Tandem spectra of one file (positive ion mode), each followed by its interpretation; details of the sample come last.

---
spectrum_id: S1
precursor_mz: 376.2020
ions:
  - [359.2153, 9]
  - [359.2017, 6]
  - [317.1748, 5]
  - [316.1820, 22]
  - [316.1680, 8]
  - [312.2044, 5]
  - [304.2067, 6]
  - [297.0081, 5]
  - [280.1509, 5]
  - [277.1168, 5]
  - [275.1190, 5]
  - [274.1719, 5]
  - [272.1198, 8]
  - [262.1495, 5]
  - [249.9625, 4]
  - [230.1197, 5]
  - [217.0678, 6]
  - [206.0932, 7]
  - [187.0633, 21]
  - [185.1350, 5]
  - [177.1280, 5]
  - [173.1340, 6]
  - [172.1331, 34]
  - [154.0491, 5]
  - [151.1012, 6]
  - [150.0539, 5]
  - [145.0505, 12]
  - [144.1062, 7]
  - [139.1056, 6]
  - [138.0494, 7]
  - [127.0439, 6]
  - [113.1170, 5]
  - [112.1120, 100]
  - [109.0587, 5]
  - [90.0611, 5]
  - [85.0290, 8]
Tentative composition C23H26N3O2+. (p = 0.54). Retention time: 3.5 min.
Peaks:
  316.1820: C21H22N3+
  316.1680: C22H22NO+
  304.2067: C22H26N+
  275.1190: C18H15N2O+
  272.1198: C18H14N3+
  230.1197: C14H16NO2+
  206.0932: C10H12N3O2+
  177.1280: C12H17O+
  172.1331: C9H18NO2+
  150.0539: C8H8NO2+
  112.1120: C7H14N+
  85.0290: C4H5O2+

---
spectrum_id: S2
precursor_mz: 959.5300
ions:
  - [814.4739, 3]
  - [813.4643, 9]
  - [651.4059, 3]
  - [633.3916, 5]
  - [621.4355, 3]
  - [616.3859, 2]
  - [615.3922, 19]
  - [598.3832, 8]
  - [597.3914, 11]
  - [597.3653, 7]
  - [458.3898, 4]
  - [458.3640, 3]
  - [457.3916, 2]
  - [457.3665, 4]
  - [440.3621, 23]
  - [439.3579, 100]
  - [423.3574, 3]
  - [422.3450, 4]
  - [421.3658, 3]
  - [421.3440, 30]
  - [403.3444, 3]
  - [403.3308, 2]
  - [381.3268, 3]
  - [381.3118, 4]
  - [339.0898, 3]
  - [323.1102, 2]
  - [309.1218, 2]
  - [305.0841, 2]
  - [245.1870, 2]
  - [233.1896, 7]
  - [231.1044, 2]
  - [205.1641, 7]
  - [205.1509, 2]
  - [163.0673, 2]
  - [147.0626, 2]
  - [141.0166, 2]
Tentative composition C48H79O19+. The call may need more than this one scan. (p = 0.67). Retention time: 6.5 min.
Peaks:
  813.4643: C42H69O15+
  597.3653: C32H53O10+
  457.3665: C30H49O3+
  439.3579: C30H47O2+
  421.3440: C30H45O+
  381.3118: C27H41O+
  233.1896: C16H25O+

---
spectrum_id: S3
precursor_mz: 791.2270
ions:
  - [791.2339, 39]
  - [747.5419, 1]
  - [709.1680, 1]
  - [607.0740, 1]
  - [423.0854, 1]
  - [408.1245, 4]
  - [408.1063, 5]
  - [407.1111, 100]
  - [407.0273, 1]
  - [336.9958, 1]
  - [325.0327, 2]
Tentative composition C42H40NaO14+. (p = 0.57). Retention time: 6.7 min.

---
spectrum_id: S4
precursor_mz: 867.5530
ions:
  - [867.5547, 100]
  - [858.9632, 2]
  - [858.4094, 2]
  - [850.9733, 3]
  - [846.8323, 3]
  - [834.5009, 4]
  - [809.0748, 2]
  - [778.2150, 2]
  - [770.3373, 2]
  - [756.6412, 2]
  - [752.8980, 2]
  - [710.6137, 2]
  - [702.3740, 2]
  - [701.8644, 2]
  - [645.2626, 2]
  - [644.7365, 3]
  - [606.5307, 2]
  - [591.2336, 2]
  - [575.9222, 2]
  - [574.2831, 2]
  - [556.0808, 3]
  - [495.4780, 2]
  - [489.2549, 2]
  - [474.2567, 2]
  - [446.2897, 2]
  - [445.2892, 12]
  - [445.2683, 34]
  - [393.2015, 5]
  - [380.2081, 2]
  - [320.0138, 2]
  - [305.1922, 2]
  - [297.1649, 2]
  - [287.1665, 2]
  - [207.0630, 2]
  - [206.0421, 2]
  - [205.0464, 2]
Tentative composition C40H84N4NaO10S2+. Another ion of the same compound would help confirm this. (p = 0.69). Retention time: 7.1 min.
Peaks:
  867.5547: C40H84N4NaO10S2+ (precursor)
  574.2831: C23H48N3O9S2+
  495.4780: C32H63O3+

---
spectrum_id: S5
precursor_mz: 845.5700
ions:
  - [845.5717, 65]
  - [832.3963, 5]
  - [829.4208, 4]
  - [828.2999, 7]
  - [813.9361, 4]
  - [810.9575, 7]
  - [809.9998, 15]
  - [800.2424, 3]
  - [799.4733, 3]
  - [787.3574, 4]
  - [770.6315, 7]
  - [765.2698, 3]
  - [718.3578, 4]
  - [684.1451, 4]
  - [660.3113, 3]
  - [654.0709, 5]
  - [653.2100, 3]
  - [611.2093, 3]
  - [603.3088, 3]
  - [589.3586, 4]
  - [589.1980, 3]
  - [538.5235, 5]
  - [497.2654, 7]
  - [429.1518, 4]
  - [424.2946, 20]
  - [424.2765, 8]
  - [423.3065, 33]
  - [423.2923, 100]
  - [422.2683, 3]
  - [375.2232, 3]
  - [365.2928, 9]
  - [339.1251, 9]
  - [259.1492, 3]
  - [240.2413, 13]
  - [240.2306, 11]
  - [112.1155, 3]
Tentative composition C40H85N4O10S2+. This scan alone may not settle the call. (p = 0.69). Retention time: 7.1 min.
Peaks:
  845.5717: C40H85N4O10S2+ (precursor)
  538.5235: C34H68NO3+
  497.2654: C20H41N4O8S+
  240.2413: C14H30N3+

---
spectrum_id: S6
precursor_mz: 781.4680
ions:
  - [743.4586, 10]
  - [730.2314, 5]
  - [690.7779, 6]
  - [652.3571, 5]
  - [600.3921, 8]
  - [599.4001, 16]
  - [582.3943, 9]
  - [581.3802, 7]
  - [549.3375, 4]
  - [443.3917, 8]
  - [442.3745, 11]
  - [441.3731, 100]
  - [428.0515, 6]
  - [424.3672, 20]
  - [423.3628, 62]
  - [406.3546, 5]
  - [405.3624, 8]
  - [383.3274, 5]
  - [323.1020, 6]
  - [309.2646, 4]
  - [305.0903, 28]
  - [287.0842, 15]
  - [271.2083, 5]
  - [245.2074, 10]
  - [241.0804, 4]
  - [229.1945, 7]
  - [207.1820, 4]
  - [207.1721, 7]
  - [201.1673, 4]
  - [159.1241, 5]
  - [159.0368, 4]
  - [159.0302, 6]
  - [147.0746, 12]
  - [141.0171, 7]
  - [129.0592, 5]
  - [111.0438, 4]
Tentative composition C42H69O13+. This scan alone may not settle the call. (p = 0.65). Retention time: 7.2 min.
Peaks:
  743.4586: C39H67O13+
  549.3375: C31H49O8+
  443.3917: C30H51O2+
  441.3731: C30H49O2+
  423.3628: C30H47O+
  383.3274: C27H43O+
  271.2083: C19H27O+
  229.1945: C17H25+
  159.0302: C6H7O5+
  141.0171: C6H5O4+
  111.0438: C6H7O2+

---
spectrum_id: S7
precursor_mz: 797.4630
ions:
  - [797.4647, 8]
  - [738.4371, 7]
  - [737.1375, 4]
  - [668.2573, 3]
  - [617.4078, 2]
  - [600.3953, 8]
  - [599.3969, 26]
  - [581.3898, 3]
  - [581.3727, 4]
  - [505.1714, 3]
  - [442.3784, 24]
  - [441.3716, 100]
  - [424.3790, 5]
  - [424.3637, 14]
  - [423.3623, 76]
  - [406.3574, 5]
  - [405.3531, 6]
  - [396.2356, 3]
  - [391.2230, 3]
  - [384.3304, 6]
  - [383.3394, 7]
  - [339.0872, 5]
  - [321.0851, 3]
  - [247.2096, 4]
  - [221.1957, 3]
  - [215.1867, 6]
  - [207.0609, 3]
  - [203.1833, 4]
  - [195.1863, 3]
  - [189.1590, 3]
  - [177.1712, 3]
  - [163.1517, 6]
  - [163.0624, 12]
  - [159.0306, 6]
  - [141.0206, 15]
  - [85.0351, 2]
Tentatively Soyasaponin III, CC1(C)CC(O)C2(C)CCC3(C)C(=CCC4C5(C)CCC(OC6OC(C(=O)O)C(O)C(O)C6OC6OC(CO)C(O)C(O)C6O)C(C)(CO)C5CCC43C)C2C1 or a related isomer (C42H68O14, [M+H]+). (p = 0.52). Retention time: 7.4 min.
Candidates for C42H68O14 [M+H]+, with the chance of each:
  Soyasaponin III, CC1(C)CC(O)C2(C)CCC3(C)C(=CCC4C5(C)CCC(OC6OC(C(=O)O)C(O)C(O)C6OC6OC(CO)C(O)C(O)C6O)C(C)(CO)C5CCC43C)C2C1, p=38%
  CC1(C)CC2C3=CCC4C5(C)CCC(OC6OC(C(=O)O)C(O)C(O)C6OC6OC(CO)C(O)C(O)C6O)C(C)(CO)C5CCC4(C)C3(C)CCC2(C)CC1O, p=13%
  not listed, p=49%
Peaks:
  797.4647: C42H69O14+ (precursor)
  441.3716: C30H49O2+
  423.3623: C30H47O+
  405.3531: C30H45+
  339.0872: C19H15O6+

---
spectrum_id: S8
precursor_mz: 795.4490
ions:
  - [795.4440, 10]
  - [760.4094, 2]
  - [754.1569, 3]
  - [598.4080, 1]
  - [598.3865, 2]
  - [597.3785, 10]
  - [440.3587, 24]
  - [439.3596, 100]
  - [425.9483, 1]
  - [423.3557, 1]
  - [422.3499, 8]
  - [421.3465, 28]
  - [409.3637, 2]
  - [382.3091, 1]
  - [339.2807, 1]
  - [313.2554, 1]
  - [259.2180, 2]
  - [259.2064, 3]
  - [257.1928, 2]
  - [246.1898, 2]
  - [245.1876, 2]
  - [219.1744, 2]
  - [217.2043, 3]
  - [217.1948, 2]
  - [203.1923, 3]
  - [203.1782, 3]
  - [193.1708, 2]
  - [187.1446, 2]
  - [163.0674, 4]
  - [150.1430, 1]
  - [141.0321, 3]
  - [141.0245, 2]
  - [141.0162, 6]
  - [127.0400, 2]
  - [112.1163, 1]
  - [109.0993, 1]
Likely CC1(C)CC(=O)C2(C)CCC3(C)C(=CCC4C5(C)CCC(OC6OC(C(=O)O)C(O)C(O)C6OC6OC(CO)C(O)C(O)C6O)C(C)(CO)C5CCC43C)C2C1 or a close isomer (C42H66O14, [M+H]+). (p = 0.77). Retention time: 7.6 min.
Peaks:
  795.4440: C42H67O14+ (precursor)
  439.3596: C30H47O2+
  421.3465: C30H45O+

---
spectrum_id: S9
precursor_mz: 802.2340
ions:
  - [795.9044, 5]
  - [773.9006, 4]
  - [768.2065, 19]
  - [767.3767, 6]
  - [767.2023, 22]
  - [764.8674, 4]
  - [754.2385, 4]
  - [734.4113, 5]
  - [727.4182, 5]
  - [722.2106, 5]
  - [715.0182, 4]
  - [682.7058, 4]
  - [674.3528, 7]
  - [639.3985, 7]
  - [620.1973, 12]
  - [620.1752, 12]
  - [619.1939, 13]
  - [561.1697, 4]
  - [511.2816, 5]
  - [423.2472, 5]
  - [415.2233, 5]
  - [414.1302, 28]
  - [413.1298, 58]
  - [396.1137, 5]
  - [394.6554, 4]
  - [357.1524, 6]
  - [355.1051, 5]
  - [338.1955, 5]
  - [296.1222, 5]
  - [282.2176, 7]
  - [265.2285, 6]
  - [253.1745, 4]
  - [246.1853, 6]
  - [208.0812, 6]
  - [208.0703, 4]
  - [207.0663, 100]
Tentative composition C41H40NO16+. Likely class: Carboxylic acids and derivatives. This scan alone may not settle the call. (p = 0.73). Retention time: 9.1 min.
Peaks:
  767.2023: C41H35O15+
  722.2106: C36H36NO15+
  619.1939: C37H31O9+
  561.1697: C38H25O5+
  415.2233: C28H31O3+
  396.1137: C14H22NO12+
  357.1524: C17H25O8+
  338.1955: C18H28NO5+
  246.1853: C16H24NO+
  208.0812: C7H14NO6+
  207.0663: C11H11O4+

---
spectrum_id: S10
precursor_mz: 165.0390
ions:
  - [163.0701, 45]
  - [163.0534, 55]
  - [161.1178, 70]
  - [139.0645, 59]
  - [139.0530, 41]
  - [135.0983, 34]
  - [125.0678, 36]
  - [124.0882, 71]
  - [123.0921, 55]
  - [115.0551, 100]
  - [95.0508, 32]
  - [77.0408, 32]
Tentative composition C4H6N4NaO2+. Another ion of the same compound would help confirm this. Retention time: 9.3 min.

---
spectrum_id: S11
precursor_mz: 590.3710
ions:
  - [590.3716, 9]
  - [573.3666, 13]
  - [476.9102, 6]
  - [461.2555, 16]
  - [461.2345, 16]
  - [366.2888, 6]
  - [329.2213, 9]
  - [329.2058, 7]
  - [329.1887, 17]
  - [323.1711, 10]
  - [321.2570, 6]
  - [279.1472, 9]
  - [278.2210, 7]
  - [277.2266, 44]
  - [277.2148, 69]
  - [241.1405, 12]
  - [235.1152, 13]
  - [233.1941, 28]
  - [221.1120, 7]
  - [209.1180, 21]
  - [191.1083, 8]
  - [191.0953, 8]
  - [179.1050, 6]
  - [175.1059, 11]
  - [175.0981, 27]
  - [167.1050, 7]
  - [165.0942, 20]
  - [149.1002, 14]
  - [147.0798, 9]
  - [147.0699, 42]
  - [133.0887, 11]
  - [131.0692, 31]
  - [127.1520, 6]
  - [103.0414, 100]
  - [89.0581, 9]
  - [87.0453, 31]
Tentative composition C33H52NO8+. (p = 0.63). Retention time: 9.6 min.
Peaks:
  590.3716: C33H52NO8+ (precursor)
  461.2555: C26H37O7+
  323.1711: C14H27O8+
  321.2570: C24H33+
  277.2148: C18H29O2+
  209.1180: C12H17O3+
  191.1083: C12H15O2+
  179.1050: C11H15O2+
  175.0981: C8H15O4+
  147.0798: C10H11O+
  131.0692: C6H11O3+
  87.0453: C4H7O2+

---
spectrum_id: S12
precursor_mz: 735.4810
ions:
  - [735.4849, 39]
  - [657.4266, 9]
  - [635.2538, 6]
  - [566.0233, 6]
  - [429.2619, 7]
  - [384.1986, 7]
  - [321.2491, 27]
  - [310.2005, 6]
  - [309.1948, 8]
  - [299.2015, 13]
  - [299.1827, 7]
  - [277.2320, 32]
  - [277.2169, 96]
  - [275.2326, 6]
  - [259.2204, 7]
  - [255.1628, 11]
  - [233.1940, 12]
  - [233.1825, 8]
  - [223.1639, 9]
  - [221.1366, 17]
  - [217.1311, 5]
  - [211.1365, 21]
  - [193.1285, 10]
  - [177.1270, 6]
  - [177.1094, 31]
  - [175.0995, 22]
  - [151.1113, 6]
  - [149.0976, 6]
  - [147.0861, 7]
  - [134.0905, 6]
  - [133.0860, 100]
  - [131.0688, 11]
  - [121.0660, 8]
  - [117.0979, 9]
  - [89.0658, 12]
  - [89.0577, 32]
C38H71O13+; most likely C38H70O13 as [M+H]+. No structure assigned. This scan alone may not settle the call. (p = 0.86). Retention time: 9.8 min.
Candidates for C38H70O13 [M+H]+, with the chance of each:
  CC(C)(C)CC(C)(C)c1ccc(OCCOCCOCCOCCOCCOCCOCCOCCOCCOCCOCCOCCO)cc1, p=30%
  CCCCCCCCc1ccc(OCCOCCOCCOCCOCCOCCOCCOCCOCCOCCOCCOCCO)cc1, p=13%
  not listed, p=57%
Peaks:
  735.4849: C38H71O13+ (precursor)
  657.4266: C35H61O11+
  299.2015: C20H27O2+
  299.1827: C16H27O5+
  277.2169: C18H29O2+
  221.1366: C10H21O5+
  177.1270: C12H17O+
  151.1113: C10H15O+
  149.0976: C10H13O+
  133.0860: C6H13O3+
  131.0688: C6H11O3+
  121.0660: C8H9O+

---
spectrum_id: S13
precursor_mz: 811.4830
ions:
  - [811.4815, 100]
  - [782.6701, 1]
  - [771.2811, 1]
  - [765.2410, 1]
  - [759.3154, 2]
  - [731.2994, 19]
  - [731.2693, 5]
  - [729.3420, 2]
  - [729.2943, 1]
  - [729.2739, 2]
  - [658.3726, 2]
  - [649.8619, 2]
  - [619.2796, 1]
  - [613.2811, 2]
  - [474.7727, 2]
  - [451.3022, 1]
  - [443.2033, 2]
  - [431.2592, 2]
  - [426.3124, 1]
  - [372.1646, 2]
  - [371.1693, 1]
Tentative composition C38H76KO15+. Another ion of the same compound would help confirm this. Retention time: 10.1 min.

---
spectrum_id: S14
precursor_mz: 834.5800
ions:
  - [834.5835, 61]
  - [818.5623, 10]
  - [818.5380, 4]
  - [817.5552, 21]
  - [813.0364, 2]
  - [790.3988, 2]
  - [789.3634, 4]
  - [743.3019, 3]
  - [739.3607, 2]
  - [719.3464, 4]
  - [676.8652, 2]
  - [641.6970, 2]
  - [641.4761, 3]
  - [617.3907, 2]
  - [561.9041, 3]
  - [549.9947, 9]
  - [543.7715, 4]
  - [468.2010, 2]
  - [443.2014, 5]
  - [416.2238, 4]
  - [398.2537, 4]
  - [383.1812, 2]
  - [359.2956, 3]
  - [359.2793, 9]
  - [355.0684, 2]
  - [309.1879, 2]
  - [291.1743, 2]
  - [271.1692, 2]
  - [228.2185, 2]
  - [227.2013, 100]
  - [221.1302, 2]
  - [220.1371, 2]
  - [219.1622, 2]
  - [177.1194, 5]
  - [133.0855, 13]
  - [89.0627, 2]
Tentatively CCCCCCCCCCCC(=O)OCCOCCOCCOCCOCCOCCOCCOCCOCCOCCOCCOCCOCCOCCO or a related isomer (C40H80O16, [M+NH4]+). Likely class: Fatty Acyls. This scan alone may not settle the call. (p = 0.70). Retention time: 10.1 min.
Candidates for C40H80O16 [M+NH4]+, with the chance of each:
  CCCCCCCCCCCC(=O)OCCOCCOCCOCCOCCOCCOCCOCCOCCOCCOCCOCCOCCOCCO, p=70%
  not listed, p=30%
Peaks:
  834.5835: C40H84NO16+ (precursor)
  817.5552: C40H81O16+
  359.2793: C20H39O5+
  227.2013: C14H27O2+
  133.0855: C6H13O3+

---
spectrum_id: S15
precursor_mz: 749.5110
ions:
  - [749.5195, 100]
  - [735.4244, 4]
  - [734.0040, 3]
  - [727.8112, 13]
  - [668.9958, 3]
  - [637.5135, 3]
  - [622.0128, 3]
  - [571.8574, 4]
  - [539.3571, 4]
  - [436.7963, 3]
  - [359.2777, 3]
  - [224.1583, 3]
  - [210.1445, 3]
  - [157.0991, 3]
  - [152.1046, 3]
Tentative composition C41H74NaO10+. Another ion of the same compound would help confirm this. Retention time: 13.0 min.

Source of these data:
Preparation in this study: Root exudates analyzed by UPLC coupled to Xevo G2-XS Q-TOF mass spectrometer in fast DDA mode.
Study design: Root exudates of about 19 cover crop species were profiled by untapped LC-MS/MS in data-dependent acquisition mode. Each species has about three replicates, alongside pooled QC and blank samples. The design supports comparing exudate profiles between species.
This injection: run type: pooled QC
Dataset: CoverCrop RootExudates LCMS/MS DDA
MassIVE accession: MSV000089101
